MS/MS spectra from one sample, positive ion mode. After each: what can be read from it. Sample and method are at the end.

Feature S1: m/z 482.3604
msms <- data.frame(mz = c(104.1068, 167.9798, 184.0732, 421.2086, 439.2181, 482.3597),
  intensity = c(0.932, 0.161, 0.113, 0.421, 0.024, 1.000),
  label = c("C5H14NO+", NA, "C5H15NO4P+", NA, NA, "precursor"))
Best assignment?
Likely the lipid LPC O-16:0 (C24H52NO6P, [M+H]+). (p = 0.77). Elutes at 22.0 min.

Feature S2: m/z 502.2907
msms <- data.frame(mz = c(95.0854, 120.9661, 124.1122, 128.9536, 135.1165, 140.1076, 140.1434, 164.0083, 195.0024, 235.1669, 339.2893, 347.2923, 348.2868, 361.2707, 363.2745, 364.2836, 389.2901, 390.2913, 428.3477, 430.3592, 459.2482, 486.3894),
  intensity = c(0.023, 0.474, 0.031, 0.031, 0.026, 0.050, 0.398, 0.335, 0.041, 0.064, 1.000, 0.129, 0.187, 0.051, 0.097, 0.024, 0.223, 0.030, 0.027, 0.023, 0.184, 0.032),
  label = c(NA, NA, NA, NA, NA, "C8H14NO+", "C9H18N+", "C2H8NNaO4P+", "C3H9NaO6P+", "C13H24NaO2+", "C21H39O3+", "C21H40NaO2+", "C20H39NNaO2+", "C21H38NaO3+", NA, NA, NA, NA, NA, NA, "C21H41NaO7P+", NA))
Annotation?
C23H46NNaO7P+; most likely C23H46NO7P as [M+Na]+. No structure assigned. Class: Glycerophospholipids. (p = 1.00). Elutes at 19.9 min.

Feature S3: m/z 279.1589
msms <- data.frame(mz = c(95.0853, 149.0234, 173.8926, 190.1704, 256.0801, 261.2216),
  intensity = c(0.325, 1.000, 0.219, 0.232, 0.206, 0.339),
  label = c("C7H11+", "C8H5O3+", NA, NA, NA, NA))
Annotation?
C16H23O4+; most likely C16H22O4 as [M+H]+. No structure assigned. Class: Benzene and substituted derivatives. A better scan would help confirm this. (p = 0.93). Elutes at 21.2 min.
Chance of each structure for C16H22O4 [M+H]+: Dibutyl phthalate, CCCCOC(=O)c1ccccc1C(=O)OCCCC: 0.30 | Diisobutyl phthalate, CC(C)COC(=O)c1ccccc1C(=O)OCC(C)C: 0.05 | something else: 0.65

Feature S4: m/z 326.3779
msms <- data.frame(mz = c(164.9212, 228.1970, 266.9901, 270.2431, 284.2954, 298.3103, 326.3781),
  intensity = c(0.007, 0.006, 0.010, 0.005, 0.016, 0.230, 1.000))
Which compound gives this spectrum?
Best ion formula, uncertain: C22H48N+. A better scan would help confirm this. Elutes at 20.1 min.

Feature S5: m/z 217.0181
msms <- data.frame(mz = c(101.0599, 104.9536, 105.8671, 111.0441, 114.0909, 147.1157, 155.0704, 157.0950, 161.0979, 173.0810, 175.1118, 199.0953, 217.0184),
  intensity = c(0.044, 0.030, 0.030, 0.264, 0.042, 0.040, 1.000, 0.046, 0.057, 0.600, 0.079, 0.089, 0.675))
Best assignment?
Small ions: 111.0441 C6H7O2+. Elutes at 20.3 min.

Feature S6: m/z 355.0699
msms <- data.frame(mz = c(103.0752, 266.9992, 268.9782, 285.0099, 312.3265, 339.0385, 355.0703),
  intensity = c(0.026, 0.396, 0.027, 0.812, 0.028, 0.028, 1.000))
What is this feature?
Reads as siloxane background ion. (p = 0.95). Elutes at 21.7 min.

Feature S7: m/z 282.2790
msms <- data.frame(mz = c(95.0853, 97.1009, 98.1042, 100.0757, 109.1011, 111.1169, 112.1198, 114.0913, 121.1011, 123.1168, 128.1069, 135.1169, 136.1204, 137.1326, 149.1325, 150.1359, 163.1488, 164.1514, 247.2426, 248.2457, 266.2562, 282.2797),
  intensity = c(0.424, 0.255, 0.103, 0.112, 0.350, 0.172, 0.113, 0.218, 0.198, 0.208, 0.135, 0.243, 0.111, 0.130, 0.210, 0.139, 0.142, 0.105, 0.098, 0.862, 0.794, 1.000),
  label = c("C7H11+", "C7H13+", NA, "C5H10NO+", "C8H13+", "C8H15+", NA, "C6H12NO+", "C9H13+", "C9H15+", "C7H14NO+", "C10H15+", NA, "C10H17+", "C11H17+", NA, NA, NA, "C18H31+", NA, NA, "precursor"))
Which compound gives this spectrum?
The ion is C18H36NO+. (p = 0.91). Elutes at 20.9 min.

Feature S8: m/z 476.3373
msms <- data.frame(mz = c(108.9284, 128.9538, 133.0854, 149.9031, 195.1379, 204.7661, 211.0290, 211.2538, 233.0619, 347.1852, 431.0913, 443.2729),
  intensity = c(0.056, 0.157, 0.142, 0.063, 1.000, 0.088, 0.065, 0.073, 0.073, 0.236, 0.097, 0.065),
  label = c(NA, NA, NA, NA, "C12H19O2+", NA, NA, NA, NA, "C20H27O5+", NA, NA))
Identity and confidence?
Best ion formula, uncertain: C28H46NO5+. (p = 0.55). Elutes at 22.1 min.

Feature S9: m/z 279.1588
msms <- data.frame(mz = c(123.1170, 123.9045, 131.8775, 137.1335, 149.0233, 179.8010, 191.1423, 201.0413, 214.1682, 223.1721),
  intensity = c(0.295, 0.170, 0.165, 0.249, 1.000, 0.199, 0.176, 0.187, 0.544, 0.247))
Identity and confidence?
C16H23O4+; most likely C16H22O4 as [M+H]+. No structure assigned. Elutes at 20.1 min.

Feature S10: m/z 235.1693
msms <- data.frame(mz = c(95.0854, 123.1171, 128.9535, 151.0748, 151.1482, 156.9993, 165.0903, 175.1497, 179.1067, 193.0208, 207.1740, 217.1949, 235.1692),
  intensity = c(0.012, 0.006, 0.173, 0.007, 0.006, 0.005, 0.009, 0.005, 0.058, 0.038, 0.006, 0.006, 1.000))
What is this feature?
C15H23O2+; most likely C15H22O2 as [M+H]+. No structure assigned. Elutes at 20.2 min.

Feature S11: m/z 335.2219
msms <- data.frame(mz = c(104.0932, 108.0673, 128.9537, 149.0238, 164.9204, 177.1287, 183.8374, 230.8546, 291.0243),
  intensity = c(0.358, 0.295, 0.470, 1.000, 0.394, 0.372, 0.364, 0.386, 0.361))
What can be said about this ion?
Best ion formula, uncertain: C20H31O4+. A better scan would help confirm this. Elutes at 22.1 min.

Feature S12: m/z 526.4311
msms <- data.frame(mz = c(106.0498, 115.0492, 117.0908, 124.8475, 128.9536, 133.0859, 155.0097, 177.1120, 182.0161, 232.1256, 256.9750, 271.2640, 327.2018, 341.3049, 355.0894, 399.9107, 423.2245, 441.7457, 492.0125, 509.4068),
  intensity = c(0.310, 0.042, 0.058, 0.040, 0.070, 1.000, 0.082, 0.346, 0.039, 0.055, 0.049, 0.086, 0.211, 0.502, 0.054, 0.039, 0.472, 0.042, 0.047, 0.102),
  label = c(NA, NA, "C6H13O2+", NA, NA, NA, NA, NA, NA, NA, NA, "C17H35O2+", "C14H31O8+", NA, NA, NA, NA, NA, NA, "C27H57O8+"))
What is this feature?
Best ion formula, uncertain: C27H60NO8+. The call may need more than this one scan. (p = 0.66). Elutes at 21.0 min.

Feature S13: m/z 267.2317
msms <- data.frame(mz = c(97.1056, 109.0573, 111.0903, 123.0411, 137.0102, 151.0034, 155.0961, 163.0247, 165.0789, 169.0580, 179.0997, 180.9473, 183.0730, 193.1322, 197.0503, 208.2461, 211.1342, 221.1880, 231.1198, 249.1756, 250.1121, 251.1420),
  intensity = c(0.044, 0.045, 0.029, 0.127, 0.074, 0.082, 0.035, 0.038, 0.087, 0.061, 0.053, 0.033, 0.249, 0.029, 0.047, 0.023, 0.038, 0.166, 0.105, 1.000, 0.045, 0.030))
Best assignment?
The ion is C17H31O2+. A better scan would help confirm this. Much of the strong signal is not assigned to this ion. Elutes at 20.2 min.

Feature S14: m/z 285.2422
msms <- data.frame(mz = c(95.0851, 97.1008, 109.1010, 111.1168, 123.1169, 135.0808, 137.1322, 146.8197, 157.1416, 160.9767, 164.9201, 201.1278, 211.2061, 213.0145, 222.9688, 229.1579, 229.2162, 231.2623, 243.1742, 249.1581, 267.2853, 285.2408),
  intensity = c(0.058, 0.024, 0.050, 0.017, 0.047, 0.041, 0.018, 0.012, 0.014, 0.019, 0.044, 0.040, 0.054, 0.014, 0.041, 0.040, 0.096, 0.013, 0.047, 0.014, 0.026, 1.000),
  label = c("C7H11+", "C7H13+", "C8H13+", "C8H15+", "C9H15+", "C9H11O+", "C10H17+", NA, NA, NA, NA, NA, "C14H27O+", NA, NA, NA, "C14H29O2+", NA, NA, NA, NA, "precursor"))
Annotation?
Tentatively the lipid MG 14:0 (C17H34O4, [M+H-H2O]+). (p = 0.56). Elutes at 20.3 min.

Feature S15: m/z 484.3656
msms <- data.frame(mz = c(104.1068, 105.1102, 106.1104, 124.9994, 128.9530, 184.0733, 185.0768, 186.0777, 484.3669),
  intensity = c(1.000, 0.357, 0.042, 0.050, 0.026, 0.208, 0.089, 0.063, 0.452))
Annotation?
Likely the lipid LPC O-16:0 (C24H52NO6P, [M+H]+). What was isolated is the M+2 isotope of that ion. (p = 0.75). Elutes at 21.2 min.

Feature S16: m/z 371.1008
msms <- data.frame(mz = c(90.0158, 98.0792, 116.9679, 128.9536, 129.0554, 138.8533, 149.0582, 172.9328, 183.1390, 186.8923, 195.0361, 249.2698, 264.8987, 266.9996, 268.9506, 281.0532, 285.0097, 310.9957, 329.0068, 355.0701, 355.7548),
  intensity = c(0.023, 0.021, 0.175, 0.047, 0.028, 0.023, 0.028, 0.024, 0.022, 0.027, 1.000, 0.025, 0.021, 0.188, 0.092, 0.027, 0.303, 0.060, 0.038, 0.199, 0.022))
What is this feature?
Reads as siloxane background ion. (p = 0.95). Elutes at 21.2 min.

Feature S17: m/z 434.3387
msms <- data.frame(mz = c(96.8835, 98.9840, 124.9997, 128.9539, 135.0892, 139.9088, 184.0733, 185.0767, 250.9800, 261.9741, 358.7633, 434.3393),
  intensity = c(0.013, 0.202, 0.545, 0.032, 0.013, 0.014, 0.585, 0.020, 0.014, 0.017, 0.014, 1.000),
  label = c(NA, "H4O4P+", "C2H6O4P+", NA, NA, NA, "C5H15NO4P+", NA, NA, NA, NA, "precursor"))
Identity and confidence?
C23H49NO4P+; most likely C23H48NO4P as [M+H]+. No structure assigned. Class: Organonitrogen compounds. (p = 0.83). Elutes at 21.4 min.
Chance of each structure for C23H48NO4P [M+H]+: oleylphosphocholine, CCCCCCCCC=CCCCCCCCCOP(=O)([O-])OCC[N+](C)(C)C: 0.30 | something else: 0.70

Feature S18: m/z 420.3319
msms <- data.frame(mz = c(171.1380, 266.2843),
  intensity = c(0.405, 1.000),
  label = c("C10H19O2+", "C18H36N+"))
Best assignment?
Best ion formula, uncertain: C22H46NO6+. (p = 0.65). Elutes at 21.7 min.

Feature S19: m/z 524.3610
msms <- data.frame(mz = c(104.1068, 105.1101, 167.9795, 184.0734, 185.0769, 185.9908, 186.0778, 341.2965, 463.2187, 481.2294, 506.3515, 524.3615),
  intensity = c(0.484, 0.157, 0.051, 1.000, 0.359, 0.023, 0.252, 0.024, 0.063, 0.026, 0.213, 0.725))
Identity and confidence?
Best ion formula, uncertain: C26H53NO7P+. What was isolated is the M+2 isotope of that ion. (p = 0.80). Elutes at 20.0 min.

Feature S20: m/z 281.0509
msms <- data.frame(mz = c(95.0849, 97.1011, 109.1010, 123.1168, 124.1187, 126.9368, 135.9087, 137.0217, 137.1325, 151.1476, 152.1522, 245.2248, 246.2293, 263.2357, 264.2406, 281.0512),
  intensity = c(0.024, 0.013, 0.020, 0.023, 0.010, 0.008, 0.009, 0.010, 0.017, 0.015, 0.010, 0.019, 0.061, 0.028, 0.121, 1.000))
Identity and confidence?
Unknown. Elutes at 20.6 min.

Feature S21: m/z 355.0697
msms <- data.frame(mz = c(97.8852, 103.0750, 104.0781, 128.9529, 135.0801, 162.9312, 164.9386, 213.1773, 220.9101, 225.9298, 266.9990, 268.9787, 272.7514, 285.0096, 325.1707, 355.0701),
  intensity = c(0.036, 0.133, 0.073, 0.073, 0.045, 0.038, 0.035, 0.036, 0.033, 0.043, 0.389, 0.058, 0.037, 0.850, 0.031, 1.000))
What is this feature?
Reads as siloxane background ion. (p = 0.95). Elutes at 20.6 min.

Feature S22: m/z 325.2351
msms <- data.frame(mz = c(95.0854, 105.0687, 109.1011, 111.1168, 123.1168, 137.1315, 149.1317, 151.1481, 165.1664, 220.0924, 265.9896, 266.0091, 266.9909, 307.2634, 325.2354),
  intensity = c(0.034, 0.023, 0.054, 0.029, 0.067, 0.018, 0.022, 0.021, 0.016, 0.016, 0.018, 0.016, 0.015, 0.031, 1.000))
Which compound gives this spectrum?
Small ions: 123.1168 C9H15+, 111.1168 C8H15+, 109.1011 C8H13+, 95.0854 C7H11+. Elutes at 20.2 min.

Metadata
Sample origin: Homo sapiens
Mass spectrometer: LTQ Orbitrap Velos
Method: lipidomics, positive mode
Treatment: MERS-CoV expressing RFP infection
Material: Calu-3 2B4 cells
Time: 0 hours
Title: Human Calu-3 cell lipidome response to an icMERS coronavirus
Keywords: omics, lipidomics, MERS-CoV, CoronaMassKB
